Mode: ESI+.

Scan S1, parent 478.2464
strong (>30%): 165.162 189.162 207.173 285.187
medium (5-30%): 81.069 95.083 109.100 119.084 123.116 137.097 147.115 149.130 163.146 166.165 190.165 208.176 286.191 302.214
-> Losses from the precursor: C6H8O6 to 302.214. Fragments with one fitting formula: 165.162 C12H21+, 123.116 C9H15+, 119.084 C9H11+, 109.100 C8H13+, 81.069 C6H9+. Retention 5.0 min.

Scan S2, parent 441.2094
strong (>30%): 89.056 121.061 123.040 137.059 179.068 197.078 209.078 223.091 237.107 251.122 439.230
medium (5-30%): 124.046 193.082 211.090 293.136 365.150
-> Likely formula C20H34O9 ([M+Na]+, ion C20H34NaO9+). This scan alone may not settle the call. Retention 11.2 min.
Peak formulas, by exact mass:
  m/z 121.061 C6H10NaO+
  m/z 123.040 C5H8NaO2+
  m/z 137.059 C8H9O2+
  m/z 179.068 C10H11O3+
  m/z 193.082 C9H14NaO3+
  m/z 211.090 C9H16NaO4+
  m/z 223.091 C10H16NaO4+
  m/z 237.107 C11H18NaO4+
  m/z 251.122 C12H20NaO4+

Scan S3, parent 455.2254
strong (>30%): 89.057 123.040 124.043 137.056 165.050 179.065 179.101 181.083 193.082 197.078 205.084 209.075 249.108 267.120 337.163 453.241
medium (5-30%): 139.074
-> Tentative composition C24H31N4O5+. This scan alone may not settle the call. Retention 10.8 min.
Peak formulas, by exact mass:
  m/z 139.074 C8H11O2+
  m/z 179.065 C5H11N2O5+
  m/z 179.101 C6H15N2O4+
  m/z 181.083 C10H13O3+
  m/z 205.084 C12H13O3+
  m/z 249.108 C14H17O4+
  m/z 337.163 C19H21N4O2+

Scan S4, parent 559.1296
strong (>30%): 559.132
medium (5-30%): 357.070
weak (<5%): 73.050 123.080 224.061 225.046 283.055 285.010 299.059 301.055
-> Likely siloxane background ion. This scan alone may not settle the call. Retention 8.3 min.

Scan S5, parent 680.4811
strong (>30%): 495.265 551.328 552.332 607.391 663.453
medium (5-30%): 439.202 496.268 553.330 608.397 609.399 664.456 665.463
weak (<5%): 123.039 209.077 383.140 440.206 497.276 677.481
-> Tentative composition C42H67NO4P+. Retention 10.9 min.

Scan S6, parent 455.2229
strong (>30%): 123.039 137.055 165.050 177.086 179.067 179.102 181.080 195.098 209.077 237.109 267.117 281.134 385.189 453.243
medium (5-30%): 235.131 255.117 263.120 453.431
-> Tentative composition C21H36NaO9+. This spectrum alone may not be enough to confirm it. Retention 12.0 min.
Peak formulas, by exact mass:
  m/z 123.039 C5H8NaO2+
  m/z 137.055 C6H10NaO2+
  m/z 165.050 C7H10NaO3+
  m/z 177.086 C9H14NaO2+
  m/z 179.102 C9H16NaO2+
  m/z 181.080 C8H14NaO3+
  m/z 235.131 C14H19O3+
  m/z 237.109 C13H17O4+
  m/z 255.117 C11H20NaO5+
  m/z 267.117 C12H20NaO5+

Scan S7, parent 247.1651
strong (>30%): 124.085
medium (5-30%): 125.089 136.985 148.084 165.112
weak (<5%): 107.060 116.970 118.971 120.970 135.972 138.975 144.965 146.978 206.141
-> Tentative composition C12H19N6+. Retention 12.2 min.
Peak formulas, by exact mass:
  m/z 107.060 C6H7N2+
  m/z 124.085 C6H10N3+
  m/z 148.084 C8H10N3+ (loss of C4H9N3)
  m/z 165.112 C8H13N4+ (loss of C4H6N2)

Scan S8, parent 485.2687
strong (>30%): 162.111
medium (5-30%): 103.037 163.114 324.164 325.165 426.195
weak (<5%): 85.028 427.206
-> Losses from the precursor: C3H9N to 426.195. Fragments with one fitting formula: 103.037 C4H7O3+. Retention 5.4 min.

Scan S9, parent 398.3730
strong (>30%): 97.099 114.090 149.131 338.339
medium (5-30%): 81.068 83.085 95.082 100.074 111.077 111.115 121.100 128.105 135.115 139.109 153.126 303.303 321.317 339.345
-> Fragments with one fitting formula: 149.131 C11H17+, 121.100 C9H13+, 111.115 C8H15+, 97.099 C7H13+, 83.085 C6H11+. Candidate ion formulas, none certain: C23H48N3O2+ (82% of fragment height). Retention 9.2 min.

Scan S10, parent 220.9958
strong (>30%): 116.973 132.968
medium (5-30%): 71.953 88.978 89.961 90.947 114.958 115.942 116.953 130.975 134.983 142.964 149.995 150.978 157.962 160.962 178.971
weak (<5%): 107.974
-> Likely inorganic or metal-containing ion. Retention 12.2 min.

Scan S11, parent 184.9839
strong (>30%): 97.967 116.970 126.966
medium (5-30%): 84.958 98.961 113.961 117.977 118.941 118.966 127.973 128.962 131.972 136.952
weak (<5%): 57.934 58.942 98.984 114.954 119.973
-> Likely inorganic or metal-containing ion. Retention 12.2 min.

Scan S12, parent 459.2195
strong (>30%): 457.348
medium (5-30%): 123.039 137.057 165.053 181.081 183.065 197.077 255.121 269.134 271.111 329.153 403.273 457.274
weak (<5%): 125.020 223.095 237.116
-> Reads as magnesium adduct ion (MgC16H38N3O8Cl+). This scan alone may not settle the call. Retention 11.0 min.

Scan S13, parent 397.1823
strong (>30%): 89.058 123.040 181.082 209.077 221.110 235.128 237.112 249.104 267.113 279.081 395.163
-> Likely formula C18H30O8 ([M+Na]+, ion C18H30NaO8+). This scan alone may not settle the call. Retention 11.6 min.
Peak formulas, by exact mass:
  m/z 89.058 C4H9O2+
  m/z 123.040 C5H8NaO2+
  m/z 181.082 C8H14NaO3+
  m/z 235.128 C12H20NaO3+
  m/z 279.081 C12H16NaO6+

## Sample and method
Source: Homo sapiens
Acquired on: maXis
This injection: material: urine; treatment: storage in freezer for 3 months
Study: Urine Storage Study 5.16.22
MassIVE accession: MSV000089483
